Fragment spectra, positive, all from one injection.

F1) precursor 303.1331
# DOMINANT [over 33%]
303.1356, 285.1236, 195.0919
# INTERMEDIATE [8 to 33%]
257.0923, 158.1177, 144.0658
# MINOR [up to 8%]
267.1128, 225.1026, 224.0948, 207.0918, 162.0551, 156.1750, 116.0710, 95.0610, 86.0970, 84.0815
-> Ion C16H19N2O4+, likely [M+H]+ of C16H18N2O4; structure open. A better scan would help confirm this. Confidence 0.81. Retention time: 3.1 min.
Candidates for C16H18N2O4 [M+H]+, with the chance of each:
Aspergillspin B, OCC(O)C(O)CC(O)c1nccc2c1[nH]c1ccccc12 (43%)
something else (57%)
Assigned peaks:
86.0970: C5H12N+
95.0610: C5H7N2+
144.0658: C6H10NO3+
195.0919: C13H11N2+
207.0918: C14H11N2+
225.1026: C14H13N2O+
257.0923: C14H13N2O3+
267.1128: C16H15N2O2+
285.1236: C16H17N2O3+
303.1356: C16H19N2O4+ precursor

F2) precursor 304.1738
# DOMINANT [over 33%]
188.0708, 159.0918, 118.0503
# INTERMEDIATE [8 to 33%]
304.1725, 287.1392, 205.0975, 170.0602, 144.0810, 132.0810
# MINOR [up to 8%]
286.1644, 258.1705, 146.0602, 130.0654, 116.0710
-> Low-mass fragments fit 144.0810 C10H10N+, 132.0810 C9H10N+, 130.0654 C9H8N+. Retention time: 3.3 min.

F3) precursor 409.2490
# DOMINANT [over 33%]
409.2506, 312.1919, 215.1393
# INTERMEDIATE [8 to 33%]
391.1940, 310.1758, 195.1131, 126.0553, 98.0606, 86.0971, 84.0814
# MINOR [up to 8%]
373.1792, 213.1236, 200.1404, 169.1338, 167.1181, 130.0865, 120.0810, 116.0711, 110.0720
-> Low-mass fragments fit 126.0553 C6H8NO2+, 116.0711 C5H10NO2+, 98.0606 C5H8NO+, 86.0971 C5H12N+, 84.0814 C5H10N+. Often a marker: 86.0971 (leucine or isoleucine immonium); isomers are possible. Retention time: 3.1 min.

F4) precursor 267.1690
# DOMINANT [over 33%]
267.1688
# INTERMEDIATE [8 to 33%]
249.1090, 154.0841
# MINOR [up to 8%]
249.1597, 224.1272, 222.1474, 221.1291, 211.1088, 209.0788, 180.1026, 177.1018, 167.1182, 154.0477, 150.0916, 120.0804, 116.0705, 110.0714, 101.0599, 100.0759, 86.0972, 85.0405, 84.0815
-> Ion C12H24N2NaO3+, likely [M+Na]+ of C12H24N2O3; structure open. A better scan would help confirm this. Confidence 0.84. Retention time: 3.1 min.
Candidates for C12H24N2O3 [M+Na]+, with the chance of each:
Leucylleucine, CC(C)CC(N)C(=O)NC(CC(C)C)C(=O)O (8%)
H-Ile-Leu-OH, CCC(C)C(N)C(=O)NC(CC(C)C)C(=O)O (5%)
something else (87%)
Assigned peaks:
84.0815: C5H10N+
85.0405: C3H5N2O+
86.0972: C5H12N+
100.0759: C5H10NO+
101.0599: C5H9O2+
116.0705: C5H10NO2+
120.0804: C8H10N+
150.0916: C9H12NO+
154.0477: C5H9NNaO3+
154.0841: C6H13NNaO2+
167.1182: C9H15N2O+
180.1026: C10H14NO2+
222.1474: C11H21NNaO2+
224.1272: C10H19NNaO3+
267.1688: C12H24N2NaO3+ precursor

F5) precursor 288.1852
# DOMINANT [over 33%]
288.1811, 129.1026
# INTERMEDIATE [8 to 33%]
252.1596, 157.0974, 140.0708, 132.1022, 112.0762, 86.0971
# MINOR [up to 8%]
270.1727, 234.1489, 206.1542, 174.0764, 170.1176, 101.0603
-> Low-mass fragments fit 129.1026 C6H13N2O+, 112.0762 C6H10NO+, 86.0971 C5H12N+. Often a marker: 86.0971 (leucine or isoleucine immonium); isomers are possible. Retention time: 3.1 min.

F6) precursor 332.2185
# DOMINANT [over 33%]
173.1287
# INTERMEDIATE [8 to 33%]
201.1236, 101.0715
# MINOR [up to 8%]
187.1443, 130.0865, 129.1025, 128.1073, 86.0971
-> Ion C15H30N3O5+, likely [M+H]+ of C15H29N3O5; structure open. Confidence 0.97. Retention time: 3.0 min.
Candidates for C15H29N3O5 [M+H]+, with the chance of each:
Thr-Val-Leu, CC(C)CC(NC(=O)C(NC(=O)C(N)C(C)O)C(C)C)C(=O)O (21%)
Thr-Val-Ile, CCC(C)C(NC(=O)C(NC(=O)C(N)C(C)O)C(C)C)C(=O)O (9%)
something else (70%)
Assigned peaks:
86.0971: C5H12N+
101.0715: C4H9N2O+
128.1073: C7H14NO+
129.1025: C6H13N2O+
173.1287: C8H17N2O2+
201.1236: C9H17N2O3+

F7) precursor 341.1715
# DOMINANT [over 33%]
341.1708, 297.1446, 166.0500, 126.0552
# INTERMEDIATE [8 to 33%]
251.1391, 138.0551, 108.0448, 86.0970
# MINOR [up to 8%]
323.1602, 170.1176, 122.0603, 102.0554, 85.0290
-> Likely metal adduct ion. Confidence 0.56. Retention time: 3.1 min.

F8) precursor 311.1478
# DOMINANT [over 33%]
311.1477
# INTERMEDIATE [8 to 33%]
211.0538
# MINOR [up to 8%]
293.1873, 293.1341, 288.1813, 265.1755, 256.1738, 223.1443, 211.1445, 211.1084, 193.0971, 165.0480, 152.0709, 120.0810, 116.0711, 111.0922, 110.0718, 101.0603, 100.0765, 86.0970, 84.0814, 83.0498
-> Low-mass fragments fit 152.0709 C8H10NO2+, 120.0810 C8H10N+, 116.0711 C5H10NO2+, 111.0922 C6H11N2+, 101.0603 C5H9O2+, 100.0765 C5H10NO+, 86.0970 C5H12N+, 84.0814 C5H10N+, 83.0498 C5H7O+. Often a marker: 86.0970 (leucine or isoleucine immonium), 84.0814 (lysine or pipecolate immonium); isomers are possible. Retention time: 3.1 min.

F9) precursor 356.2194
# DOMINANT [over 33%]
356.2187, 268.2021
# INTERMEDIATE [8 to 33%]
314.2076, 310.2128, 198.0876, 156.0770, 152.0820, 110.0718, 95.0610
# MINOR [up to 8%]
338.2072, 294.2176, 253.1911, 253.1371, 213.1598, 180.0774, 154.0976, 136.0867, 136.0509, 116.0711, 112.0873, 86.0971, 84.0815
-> Tentative composition C17H30N3O5+. Confidence 0.60. Retention time: 3.2 min.
Candidates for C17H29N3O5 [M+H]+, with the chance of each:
N(alpha)-acetyl-N(tele)-(1,4-dihydroxynonan-3-yl)-histidine, CCCCCC(O)C(CCO)n1cnc(CC(NC(C)=O)C(=O)O)c1 (41%)
something else (59%)
Assigned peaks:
84.0815: C5H10N+
86.0971: C5H12N+
95.0610: C5H7N2+
110.0718: C5H8N3+
112.0873: C5H10N3+
116.0711: C5H10NO2+
136.0509: C6H6N3O+
136.0867: C7H10N3+
152.0820: C7H10N3O+
154.0976: C7H12N3O+
156.0770: C6H10N3O2+
180.0774: C8H10N3O2+
198.0876: C8H12N3O3+
213.1598: C11H21N2O2+
253.1911: C14H25N2O2+
268.2021: C14H26N3O2+
294.2176: C16H28N3O2+
310.2128: C16H28N3O3+
314.2076: C15H28N3O4+
338.2072: C17H28N3O4+
356.2187: C17H30N3O5+ precursor

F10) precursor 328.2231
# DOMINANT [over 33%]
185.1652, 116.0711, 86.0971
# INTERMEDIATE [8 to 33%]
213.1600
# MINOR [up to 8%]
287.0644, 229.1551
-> [M+H]+ of C16H29N3O4; a weak lead is Leu-Val-Pro, CC(C)CC(N)C(=O)NC(C(=O)N1CCCC1C(=O)O)C(C)C or something close to it. Class: Carboxylic acids and derivatives. Confidence 0.52. Retention time: 3.0 min.
Candidates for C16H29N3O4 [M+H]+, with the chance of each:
Ile-Val-Pro, CCC(C)C(N)C(=O)NC(C(=O)N1CCCC1C(=O)O)C(C)C (10%)
Val-Ile-Pro, CCC(C)C(NC(=O)C(N)C(C)C)C(=O)N1CCCC1C(=O)O (8%)
Leu-Val-Pro, CC(C)CC(N)C(=O)NC(C(=O)N1CCCC1C(=O)O)C(C)C (6%)
Val-Leu-Pro, CC(C)CC(NC(=O)C(N)C(C)C)C(=O)N1CCCC1C(=O)O (4%)
something else (72%)
Assigned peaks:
86.0971: C5H12N+
116.0711: C5H10NO2+
185.1652: C10H21N2O+
213.1600: C11H21N2O2+

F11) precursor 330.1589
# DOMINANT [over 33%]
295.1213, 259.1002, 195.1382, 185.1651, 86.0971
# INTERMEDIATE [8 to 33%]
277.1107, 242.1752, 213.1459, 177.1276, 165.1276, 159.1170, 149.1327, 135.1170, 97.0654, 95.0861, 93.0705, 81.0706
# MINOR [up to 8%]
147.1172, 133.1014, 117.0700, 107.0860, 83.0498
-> Mass differences fit H2O + NH3 to 295.1213. Low-mass fragments fit 159.1170 C12H15+, 149.1327 C11H17+, 147.1172 C11H15+, 135.1170 C10H15+, 133.1014 C10H13+, 117.0700 C9H9+, 107.0860 C8H11+, 97.0654 C6H9O+, 95.0861 C7H11+, 93.0705 C7H9+, 86.0971 C5H12N+, 83.0498 C5H7O+, 81.0706 C6H9+. Often a marker: 86.0971 (leucine or isoleucine immonium); isomers are possible. Retention time: 3.2 min.

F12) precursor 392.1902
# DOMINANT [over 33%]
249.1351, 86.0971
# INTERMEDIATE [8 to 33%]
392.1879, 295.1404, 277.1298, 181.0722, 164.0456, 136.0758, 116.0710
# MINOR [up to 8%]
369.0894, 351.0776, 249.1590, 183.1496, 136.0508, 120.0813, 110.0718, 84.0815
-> Tentative composition C17H30NO9+. A better scan would help confirm this. Confidence 0.58. Retention time: 3.3 min.
Assigned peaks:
249.1351: C11H21O6+
277.1298: C12H21O7+
295.1404: C12H23O8+
392.1879: C17H30NO9+ precursor

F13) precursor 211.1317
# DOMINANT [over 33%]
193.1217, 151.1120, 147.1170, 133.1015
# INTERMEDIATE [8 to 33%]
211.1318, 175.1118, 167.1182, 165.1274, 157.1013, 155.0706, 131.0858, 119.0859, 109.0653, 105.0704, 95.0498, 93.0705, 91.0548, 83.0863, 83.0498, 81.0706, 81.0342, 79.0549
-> Tentatively Jasmonic acid, CCC=CCC1C(=O)CCC1CC(=O)O (C12H18O3, [M+H]+). Confidence 0.65. Retention time: 3.3 min.
Candidates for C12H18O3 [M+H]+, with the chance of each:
Jasmonic acid, CCC=CCC1C(=O)CCC1CC(=O)O (65%)
something else (35%)
Assigned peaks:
79.0549: C6H7+
81.0342: C5H5O+
81.0706: C6H9+
83.0498: C5H7O+
83.0863: C6H11+
91.0548: C7H7+
93.0705: C7H9+
95.0498: C6H7O+
105.0704: C8H9+
109.0653: C7H9O+
119.0859: C9H11+
131.0858: C10H11+
133.1015: C10H13+
147.1170: C11H15+
151.1120: C10H15O+
155.0706: C8H11O3+
157.1013: C12H13+
165.1274: C11H17O+
175.1118: C12H15O+
211.1318: C12H19O3+ precursor

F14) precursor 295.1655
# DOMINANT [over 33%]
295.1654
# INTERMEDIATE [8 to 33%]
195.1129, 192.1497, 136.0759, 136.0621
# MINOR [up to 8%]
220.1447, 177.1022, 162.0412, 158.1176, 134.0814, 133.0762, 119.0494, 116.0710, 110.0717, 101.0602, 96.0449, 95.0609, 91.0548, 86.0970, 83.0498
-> [M+H]+ of C15H22N2O4; probably H-Tyr-Leu-OH, CC(C)CC(NC(=O)C(N)Cc1ccc(O)cc1)C(=O)O or a near isomer. Class: Carboxylic acids and derivatives. Confidence 0.79. Retention time: 3.0 min.
Candidates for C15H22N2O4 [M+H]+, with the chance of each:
H-Tyr-Ile-OH, CCC(C)C(NC(=O)C(N)Cc1ccc(O)cc1)C(=O)O (15%)
H-Tyr-Leu-OH, CC(C)CC(NC(=O)C(N)Cc1ccc(O)cc1)C(=O)O (9%)
something else (76%)
Assigned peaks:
83.0498: C5H7O+
86.0970: C5H12N+
95.0609: C5H7N2+
96.0449: C5H6NO+
101.0602: C5H9O2+
116.0710: C5H10NO2+
119.0494: C8H7O+
133.0762: C8H9N2+
134.0814: C5H12NO3+
136.0759: C8H10NO+
158.1176: C8H16NO2+
177.1022: C10H13N2O+
195.1129: C10H15N2O2+
295.1654: C15H23N2O4+ precursor

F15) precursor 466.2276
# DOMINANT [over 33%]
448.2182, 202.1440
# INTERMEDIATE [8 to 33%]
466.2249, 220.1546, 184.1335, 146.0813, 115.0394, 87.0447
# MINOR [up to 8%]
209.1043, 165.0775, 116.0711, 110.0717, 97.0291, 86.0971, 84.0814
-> Mass differences fit H2O to 448.2182. Low-mass fragments fit 146.0813 C6H12NO3+, 115.0394 C5H7O3+, 87.0447 C4H7O2+. Retention time: 3.2 min.

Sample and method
Species: Mus musculus
Instrument: Q Exactive
Study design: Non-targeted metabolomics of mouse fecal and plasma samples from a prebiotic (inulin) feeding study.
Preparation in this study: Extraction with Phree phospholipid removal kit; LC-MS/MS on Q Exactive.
Treatment: inulin prebiotic
Material: feces
Extract: Phree phospholipid removal kit
Study: Plasma and Fecal Samples
Accession: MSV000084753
